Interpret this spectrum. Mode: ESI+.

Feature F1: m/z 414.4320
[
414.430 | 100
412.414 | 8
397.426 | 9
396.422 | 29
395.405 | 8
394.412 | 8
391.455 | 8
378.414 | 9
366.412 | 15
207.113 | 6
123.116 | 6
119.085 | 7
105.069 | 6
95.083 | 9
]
Tentative composition C26H56NO2+. A better scan would help confirm this. tR 497 s.

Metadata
Sample origin: Homo sapiens
Mass spectrometer: maXis
Study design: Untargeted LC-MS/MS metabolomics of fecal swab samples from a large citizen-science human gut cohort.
Material: feces
Clinical group: unhealthy (not otherwise specified)
Extract: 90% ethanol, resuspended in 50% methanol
Project: AmericanGut3K dataset
Tags: Fecal
